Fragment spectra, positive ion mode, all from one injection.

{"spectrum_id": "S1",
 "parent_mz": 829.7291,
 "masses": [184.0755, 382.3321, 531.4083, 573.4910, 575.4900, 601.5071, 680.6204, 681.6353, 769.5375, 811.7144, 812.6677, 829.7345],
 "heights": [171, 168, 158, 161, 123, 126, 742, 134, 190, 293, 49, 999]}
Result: Best ion formula, uncertain: C53H97O6+. Elutes at 549 s.

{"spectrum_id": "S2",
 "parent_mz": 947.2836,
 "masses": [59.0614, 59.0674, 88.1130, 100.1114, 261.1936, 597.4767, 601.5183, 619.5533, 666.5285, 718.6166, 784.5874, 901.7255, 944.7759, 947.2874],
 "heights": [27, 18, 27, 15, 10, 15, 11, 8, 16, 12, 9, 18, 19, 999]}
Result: Fragments with one fitting formula: 100.1114 C6H14N+, 88.1130 C5H14N+, 59.0614 C2H7N2+. Elutes at 563 s.

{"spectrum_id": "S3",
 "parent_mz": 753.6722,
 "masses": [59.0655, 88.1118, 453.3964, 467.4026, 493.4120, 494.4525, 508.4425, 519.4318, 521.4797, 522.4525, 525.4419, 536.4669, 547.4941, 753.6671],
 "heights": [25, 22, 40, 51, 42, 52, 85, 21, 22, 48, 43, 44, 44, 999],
 "assignment": ["", "C5H14N+", "C28H53O4+", "", "C30H55NO4+•", "", "", "", "", "C32H60NO4+", "", "C33H62NO4+", "C32H67O6+", "C45H89N2O6+ precursor"]}
Result: The ion is C45H89N2O6+. This ion alone may not settle the call. Elutes at 569 s.

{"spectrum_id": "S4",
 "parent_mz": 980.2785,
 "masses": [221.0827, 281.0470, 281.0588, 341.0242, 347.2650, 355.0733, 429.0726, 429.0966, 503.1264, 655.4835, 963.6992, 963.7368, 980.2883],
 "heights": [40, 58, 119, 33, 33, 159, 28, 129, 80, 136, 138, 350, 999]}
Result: Likely siloxane background ion. A better scan would help confirm this. Elutes at 581 s.

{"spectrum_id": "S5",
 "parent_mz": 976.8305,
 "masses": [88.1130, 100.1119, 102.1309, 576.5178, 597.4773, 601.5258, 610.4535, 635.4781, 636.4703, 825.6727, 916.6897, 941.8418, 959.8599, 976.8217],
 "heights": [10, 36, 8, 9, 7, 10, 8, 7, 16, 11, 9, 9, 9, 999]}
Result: Fragments with one fitting formula: 100.1119 C6H14N+, 88.1130 C5H14N+. Elutes at 594 s.

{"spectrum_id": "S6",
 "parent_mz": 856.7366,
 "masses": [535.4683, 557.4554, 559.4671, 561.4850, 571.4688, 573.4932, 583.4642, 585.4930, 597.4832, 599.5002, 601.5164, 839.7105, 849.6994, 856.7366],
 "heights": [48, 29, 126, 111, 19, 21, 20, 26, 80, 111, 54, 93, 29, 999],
 "assignment": ["", "C36H61O4+", "", "C36H65O4+", "C37H63O4+", "", "C37H61NO4+•", "", "", "C39H67O4+", "C39H69O4+", "C54H95O6+ loss of NH3", "", "C54H98NO6+ precursor"]}
Result: The ion is C54H98NO6+. Likely class: Glycerolipids. Elutes at 595 s.

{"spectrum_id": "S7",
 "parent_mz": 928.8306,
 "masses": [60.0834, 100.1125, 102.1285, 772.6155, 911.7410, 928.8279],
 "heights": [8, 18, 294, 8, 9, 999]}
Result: Fragments with one fitting formula: 102.1285 C6H16N+, 100.1125 C6H14N+. Elutes at 596 s.

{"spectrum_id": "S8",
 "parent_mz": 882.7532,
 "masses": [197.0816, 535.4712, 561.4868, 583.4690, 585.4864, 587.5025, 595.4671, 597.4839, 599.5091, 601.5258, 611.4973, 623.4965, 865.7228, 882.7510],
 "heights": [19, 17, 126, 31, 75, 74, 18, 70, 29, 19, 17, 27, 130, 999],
 "assignment": ["C10H13O4+", "C34H63O4+", "C36H65O4+", "C38H63O4+", "C38H65O4+", "C38H67O4+", "", "", "", "", "", "", "", "C56H100NO6+ precursor"]}
Result: The ion is C56H100NO6+. Likely class: Glycerolipids. Elutes at 598 s.

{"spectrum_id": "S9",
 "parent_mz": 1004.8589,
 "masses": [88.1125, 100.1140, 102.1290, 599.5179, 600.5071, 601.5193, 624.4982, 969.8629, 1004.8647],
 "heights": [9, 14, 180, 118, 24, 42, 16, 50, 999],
 "assignment": ["", "", "", "C43H67O+", "", "C39H69O4+", "C40H66NO4+", "", "C65H114NO6+ precursor"]}
Result: Best ion formula, uncertain: C65H114NO6+. A better scan would help confirm this. Elutes at 601 s.

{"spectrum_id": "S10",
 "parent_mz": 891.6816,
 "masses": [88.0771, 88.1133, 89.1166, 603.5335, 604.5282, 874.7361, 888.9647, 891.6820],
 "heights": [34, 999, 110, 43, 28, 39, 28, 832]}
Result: Best ion formula, uncertain: C55H96KO6+. This ion alone may not settle the call. Elutes at 603 s.

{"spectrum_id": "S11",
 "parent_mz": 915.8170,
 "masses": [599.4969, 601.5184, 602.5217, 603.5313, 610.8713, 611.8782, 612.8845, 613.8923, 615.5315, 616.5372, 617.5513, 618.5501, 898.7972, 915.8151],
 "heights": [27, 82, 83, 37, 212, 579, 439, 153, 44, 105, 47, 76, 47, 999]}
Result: Best ion formula, uncertain: C58H108NO6+. The selected precursor is its M+1 isotope peak. Elutes at 626 s.

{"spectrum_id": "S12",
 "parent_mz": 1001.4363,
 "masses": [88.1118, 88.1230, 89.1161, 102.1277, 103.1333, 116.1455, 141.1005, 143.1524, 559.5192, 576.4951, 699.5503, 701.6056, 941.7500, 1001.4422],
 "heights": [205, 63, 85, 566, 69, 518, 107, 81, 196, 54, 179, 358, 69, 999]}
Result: Fragments with one fitting formula: 102.1277 C6H16N+, 88.1118 C5H14N+. Elutes at 629 s.

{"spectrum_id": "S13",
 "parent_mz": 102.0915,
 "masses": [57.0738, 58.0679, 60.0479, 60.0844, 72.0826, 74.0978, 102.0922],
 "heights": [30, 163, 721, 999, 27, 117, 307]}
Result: Best ion formula, uncertain: C5H12NO+. Elutes at 658 s.

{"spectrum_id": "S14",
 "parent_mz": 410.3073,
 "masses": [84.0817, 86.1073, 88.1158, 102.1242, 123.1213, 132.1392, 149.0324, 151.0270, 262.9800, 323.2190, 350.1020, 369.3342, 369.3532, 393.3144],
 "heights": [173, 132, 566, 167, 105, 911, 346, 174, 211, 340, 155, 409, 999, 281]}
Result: Fragments with one fitting formula: 132.1392 C7H18NO+, 84.0817 C5H10N+. Elutes at 666 s.

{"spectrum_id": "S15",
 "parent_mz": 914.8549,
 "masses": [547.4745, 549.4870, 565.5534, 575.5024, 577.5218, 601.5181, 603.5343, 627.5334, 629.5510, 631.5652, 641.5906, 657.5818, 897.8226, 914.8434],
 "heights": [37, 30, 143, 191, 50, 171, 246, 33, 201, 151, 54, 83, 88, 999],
 "assignment": ["C35H63O4+", "C35H65O4+", "C37H73O3+", "C37H67O4+", "C37H69O4+", "C39H69O4+", "C39H71O4+", "", "C41H73O4+", "C41H75O4+", "C43H77O3+", "C43H77O4+", "C59H109O5+ loss of NH3", ""]}
Result: Best ion formula, uncertain: C59H112NO5+. Elutes at 666 s.

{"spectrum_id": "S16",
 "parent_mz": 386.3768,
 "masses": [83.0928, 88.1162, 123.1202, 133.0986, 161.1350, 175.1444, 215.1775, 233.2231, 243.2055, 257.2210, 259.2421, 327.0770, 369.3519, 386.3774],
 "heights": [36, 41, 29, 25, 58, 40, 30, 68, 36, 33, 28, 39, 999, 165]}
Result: Mass differences fit NH3 to 369.3519. Candidate ion formulas, none certain: C27H48N+, score 0.36. Elutes at 668 s.

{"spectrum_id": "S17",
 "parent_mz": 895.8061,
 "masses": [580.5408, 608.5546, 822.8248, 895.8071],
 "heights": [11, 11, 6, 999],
 "assignment": ["", "C40H73NaO2+•", "", "C57H108NaO5+ precursor"]}
Result: Best ion formula, uncertain: C57H108NaO5+. Elutes at 672 s.

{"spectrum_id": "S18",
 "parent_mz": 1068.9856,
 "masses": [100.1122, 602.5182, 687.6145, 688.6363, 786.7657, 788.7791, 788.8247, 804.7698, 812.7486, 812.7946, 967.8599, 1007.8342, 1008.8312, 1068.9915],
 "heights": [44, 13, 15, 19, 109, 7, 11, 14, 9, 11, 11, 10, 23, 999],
 "assignment": ["", "C38H68NO4+", "C44H81NO4+•", "C45H84O4+•", "C52H100NO3+", "", "C53H106NO2+", "C56H100O2+•", "C53H98NO4+", "C55H104O3+•", "", "", "", "C69H130NO6+ precursor"]}
Result: Best ion formula, uncertain: C69H130NO6+. Elutes at 680 s.

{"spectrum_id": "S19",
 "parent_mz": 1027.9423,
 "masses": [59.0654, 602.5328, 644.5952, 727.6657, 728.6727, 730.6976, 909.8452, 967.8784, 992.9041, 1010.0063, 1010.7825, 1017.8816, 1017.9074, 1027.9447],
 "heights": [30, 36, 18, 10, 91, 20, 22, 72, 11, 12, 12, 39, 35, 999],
 "assignment": ["", "C35H72NO6+", "", "C48H87O4+", "C44H90NO6+", "C44H92NO6+", "", "C62H115N2O5+ loss of C3H8O", "C65H118NO5+ loss of H2O + NH3", "", "", "", "", "C65H123N2O6+ precursor"]}
Result: Best ion formula, uncertain: C65H123N2O6+. This ion alone may not settle the call. Elutes at 682 s.

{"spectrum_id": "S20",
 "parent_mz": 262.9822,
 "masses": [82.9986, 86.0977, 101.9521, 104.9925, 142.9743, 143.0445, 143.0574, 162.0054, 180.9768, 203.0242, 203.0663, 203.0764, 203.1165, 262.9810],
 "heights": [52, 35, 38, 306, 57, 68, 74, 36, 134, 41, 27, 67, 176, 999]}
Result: No annotation. Elutes at 702 s.

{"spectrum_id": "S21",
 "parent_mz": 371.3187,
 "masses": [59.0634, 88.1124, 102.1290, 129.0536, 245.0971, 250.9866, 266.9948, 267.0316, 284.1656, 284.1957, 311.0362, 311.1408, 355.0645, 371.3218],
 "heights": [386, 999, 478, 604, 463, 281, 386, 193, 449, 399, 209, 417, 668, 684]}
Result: Fragments with one fitting formula: 102.1290 C6H16N+, 88.1124 C5H14N+. Elutes at 716 s.

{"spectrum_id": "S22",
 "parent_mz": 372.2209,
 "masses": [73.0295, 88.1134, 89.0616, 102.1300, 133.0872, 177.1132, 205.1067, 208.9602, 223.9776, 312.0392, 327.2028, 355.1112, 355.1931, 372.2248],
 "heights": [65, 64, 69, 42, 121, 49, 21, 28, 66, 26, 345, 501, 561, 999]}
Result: Best ion formula, uncertain: C15H34NO9+. A better scan would help confirm this. Elutes at 733 s.

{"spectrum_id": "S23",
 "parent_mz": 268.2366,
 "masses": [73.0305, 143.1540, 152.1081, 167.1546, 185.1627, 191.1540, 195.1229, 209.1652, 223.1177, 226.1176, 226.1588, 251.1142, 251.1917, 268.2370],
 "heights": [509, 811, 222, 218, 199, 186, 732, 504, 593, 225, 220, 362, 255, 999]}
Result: Fragments with one fitting formula: 143.1540 C8H19N2+. Elutes at 753 s.

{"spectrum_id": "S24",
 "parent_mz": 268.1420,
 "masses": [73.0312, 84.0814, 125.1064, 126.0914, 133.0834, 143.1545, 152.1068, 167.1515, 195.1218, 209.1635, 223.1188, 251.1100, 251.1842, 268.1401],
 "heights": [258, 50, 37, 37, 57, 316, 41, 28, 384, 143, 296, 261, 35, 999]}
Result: Fragments with one fitting formula: 143.1545 C8H19N2+, 84.0814 C5H10N+. Elutes at 764 s.

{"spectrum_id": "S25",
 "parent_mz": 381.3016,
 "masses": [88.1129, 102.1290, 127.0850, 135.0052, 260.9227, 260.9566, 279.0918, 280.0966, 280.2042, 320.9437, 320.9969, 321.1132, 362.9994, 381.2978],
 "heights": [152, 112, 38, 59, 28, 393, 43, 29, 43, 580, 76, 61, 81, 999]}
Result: Fragments with one fitting formula: 102.1290 C6H16N+, 88.1129 C5H14N+. Elutes at 771 s.

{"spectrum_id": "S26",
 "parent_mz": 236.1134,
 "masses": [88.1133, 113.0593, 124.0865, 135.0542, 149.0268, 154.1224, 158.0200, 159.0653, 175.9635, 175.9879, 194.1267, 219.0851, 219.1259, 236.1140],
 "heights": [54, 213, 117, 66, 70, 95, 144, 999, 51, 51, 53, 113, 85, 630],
 "assignment": ["", "C6H9O2+", "", "", "", "", "", "C7H11O4+ loss of C2H7NO2", "", "", "", "C9H15O6+ loss of NH3", "", "C9H18NO6+ precursor"]}
Result: Likely triacetin, CC(=O)OCC(COC(C)=O)OC(C)=O or a close isomer (C9H14O6, [M+NH4]+). Elutes at 772 s.
Possible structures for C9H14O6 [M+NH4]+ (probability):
- triacetin, CC(=O)OCC(COC(C)=O)OC(C)=O (37%)
- not listed (63%)

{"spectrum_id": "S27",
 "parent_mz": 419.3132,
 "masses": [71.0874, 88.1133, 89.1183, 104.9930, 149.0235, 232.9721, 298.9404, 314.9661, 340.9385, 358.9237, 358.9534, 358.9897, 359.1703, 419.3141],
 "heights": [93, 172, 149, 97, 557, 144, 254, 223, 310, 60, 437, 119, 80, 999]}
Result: Fragments with one fitting formula: 88.1133 C5H14N+. Elutes at 783 s.

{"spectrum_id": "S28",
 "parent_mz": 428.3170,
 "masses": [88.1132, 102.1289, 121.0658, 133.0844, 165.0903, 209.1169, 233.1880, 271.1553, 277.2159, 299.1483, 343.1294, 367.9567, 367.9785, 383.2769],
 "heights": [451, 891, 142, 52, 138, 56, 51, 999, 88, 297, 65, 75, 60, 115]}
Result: Candidate ion formulas, none certain: C27H42NO3+, score 0.51. The first would be C27H41NO3 as [M+H]+. Assuming C27H42NO3+: peaks explained: 277.2159 C18H29O2+, 209.1169 C12H17O3+, 165.0903 C10H13O2+, 121.0658 C8H9O+, 102.1289 C6H16N+, 88.1132 C5H14N+. Elutes at 806 s.

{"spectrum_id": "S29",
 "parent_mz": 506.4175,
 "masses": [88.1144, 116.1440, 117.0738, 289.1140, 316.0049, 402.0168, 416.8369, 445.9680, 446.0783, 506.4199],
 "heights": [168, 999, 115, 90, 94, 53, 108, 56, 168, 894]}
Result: Fragments with one fitting formula: 116.1440 C7H18N+. Candidate ion formulas, none certain: C31H56NO4+, score 0.10. Elutes at 837 s.

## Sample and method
Organism or sample type: Homo sapiens
Study design: Study of how chronic exercise training and an acute exercise session affect metabolic risk factors and adipose tissue in overweight adults. Adipose tissue was sampled before and one hour after a 1 h exercise session. Pooled plasma, lipid standards and experiment pools serve as controls.
Treatment: one hour after acute exercise
Method: QTOF positive mode
Material: subcutaneous adipose tissue
Project: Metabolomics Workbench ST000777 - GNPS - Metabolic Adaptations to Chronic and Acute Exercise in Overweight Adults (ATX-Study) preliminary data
